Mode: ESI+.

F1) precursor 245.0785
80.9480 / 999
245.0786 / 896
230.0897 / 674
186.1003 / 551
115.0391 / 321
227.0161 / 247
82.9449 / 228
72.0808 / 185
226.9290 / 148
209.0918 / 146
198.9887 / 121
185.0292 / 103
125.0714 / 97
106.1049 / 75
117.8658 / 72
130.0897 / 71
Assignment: Composition C12H14NaO4+; not identified further. This ion alone may not settle the call. It comes off at 2.4 min.

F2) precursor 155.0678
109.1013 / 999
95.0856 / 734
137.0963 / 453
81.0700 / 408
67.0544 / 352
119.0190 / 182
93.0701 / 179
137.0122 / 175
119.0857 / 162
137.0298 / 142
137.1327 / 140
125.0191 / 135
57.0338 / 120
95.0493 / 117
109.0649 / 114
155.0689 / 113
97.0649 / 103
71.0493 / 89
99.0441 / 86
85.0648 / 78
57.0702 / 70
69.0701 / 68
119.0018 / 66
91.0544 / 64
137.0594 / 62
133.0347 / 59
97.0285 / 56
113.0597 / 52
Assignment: Best ion formula, uncertain: C6H12NaO3+. Much of the strong signal is not assigned to this ion. It comes off at 2.4 min.

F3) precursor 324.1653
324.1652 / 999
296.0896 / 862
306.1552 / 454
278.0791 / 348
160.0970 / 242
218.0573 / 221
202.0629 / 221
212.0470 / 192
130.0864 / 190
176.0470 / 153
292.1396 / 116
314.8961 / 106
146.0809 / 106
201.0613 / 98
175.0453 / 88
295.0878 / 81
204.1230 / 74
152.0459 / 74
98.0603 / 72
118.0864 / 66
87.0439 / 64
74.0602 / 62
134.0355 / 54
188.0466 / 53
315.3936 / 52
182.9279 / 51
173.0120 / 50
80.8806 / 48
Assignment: Composition C13H26NO8+; not identified further. A better scan would help confirm this. It comes off at 2.4 min.

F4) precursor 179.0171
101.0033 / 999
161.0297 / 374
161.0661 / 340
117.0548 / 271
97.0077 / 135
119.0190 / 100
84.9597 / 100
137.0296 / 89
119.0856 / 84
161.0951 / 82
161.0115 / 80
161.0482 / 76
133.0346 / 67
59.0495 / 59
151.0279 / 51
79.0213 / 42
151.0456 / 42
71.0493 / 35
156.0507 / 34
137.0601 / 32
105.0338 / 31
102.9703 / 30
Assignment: Best ion formula, uncertain: C4H12NaO2S2+. The call may need more than this one scan. It comes off at 2.4 min.

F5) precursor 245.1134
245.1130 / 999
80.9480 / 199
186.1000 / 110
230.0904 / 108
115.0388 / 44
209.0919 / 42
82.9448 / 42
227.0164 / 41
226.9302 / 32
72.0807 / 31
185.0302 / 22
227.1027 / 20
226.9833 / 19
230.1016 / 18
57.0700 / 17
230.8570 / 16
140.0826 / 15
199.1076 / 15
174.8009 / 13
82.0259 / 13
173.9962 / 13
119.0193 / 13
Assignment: Composition C10H17N2O5+; not identified further. Class: Carboxylic acids and derivatives. Confidence 0.99. It comes off at 2.4 min.
Annotated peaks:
- m/z 245.1130 precursor
- m/z 230.0904 C9H14N2O5+•
- m/z 227.1027 C10H15N2O4+
- m/z 209.0919 C10H13N2O3+
- m/z 199.1076 C9H15N2O3+
- m/z 115.0388 C5H7O3+
- m/z 72.0807 C4H10N+
- m/z 57.0700 C4H9+

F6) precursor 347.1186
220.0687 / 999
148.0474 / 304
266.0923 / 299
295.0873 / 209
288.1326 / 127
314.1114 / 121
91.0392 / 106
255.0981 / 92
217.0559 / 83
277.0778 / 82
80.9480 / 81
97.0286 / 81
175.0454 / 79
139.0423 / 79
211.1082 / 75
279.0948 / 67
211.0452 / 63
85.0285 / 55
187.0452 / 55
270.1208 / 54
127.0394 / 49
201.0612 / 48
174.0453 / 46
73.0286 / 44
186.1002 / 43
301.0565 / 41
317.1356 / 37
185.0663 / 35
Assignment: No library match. No confident formula. Fragments with one fitting formula: 97.0286 C5H5O2+, 91.0392 C3H7O3+, 85.0285 C4H5O2+. It comes off at 2.5 min.

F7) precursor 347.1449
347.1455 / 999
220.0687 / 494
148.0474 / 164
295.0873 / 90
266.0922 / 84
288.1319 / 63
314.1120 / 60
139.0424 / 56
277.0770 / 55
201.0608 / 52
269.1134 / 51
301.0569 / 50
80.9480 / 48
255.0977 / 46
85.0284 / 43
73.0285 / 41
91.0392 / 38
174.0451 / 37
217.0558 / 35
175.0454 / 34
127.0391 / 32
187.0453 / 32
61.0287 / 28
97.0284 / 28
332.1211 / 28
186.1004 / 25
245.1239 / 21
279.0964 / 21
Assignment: C14H23N2O8+; most likely C14H22N2O8 as [M+H]+. No structure assigned. Confidence 0.87. It comes off at 2.5 min.
Annotated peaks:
- m/z 347.1455 precursor
- m/z 314.1120 C13H18N2O7+•
- m/z 288.1319 C12H20N2O6+•
- m/z 269.1134 C12H17N2O5+
- m/z 255.0977 C11H15N2O5+
- m/z 201.0608 C5H13O8+
- m/z 187.0453 C4H11O8+
- m/z 127.0391 C6H7O3+
- m/z 97.0284 C5H5O2+
- m/z 91.0392 C3H7O3+
- m/z 85.0284 C4H5O2+
- m/z 73.0285 C3H5O2+
- m/z 61.0287 C2H5O2+

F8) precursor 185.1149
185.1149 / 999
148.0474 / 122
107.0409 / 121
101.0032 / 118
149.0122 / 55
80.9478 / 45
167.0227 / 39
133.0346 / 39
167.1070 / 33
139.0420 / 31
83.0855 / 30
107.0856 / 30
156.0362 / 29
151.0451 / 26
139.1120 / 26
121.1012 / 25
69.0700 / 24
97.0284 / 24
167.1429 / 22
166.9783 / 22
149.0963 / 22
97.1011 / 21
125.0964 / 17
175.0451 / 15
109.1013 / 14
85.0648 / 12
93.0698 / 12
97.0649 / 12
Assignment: Best ion formula, uncertain: C8H18NaO3+. A better scan would help confirm this. It comes off at 2.5 min.

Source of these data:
Source given for the study: environmental samples
Sample metadata: material: algae extract 45% in marine DOM; extract: PPL solid-phase extraction; method: laboratory 24
Title: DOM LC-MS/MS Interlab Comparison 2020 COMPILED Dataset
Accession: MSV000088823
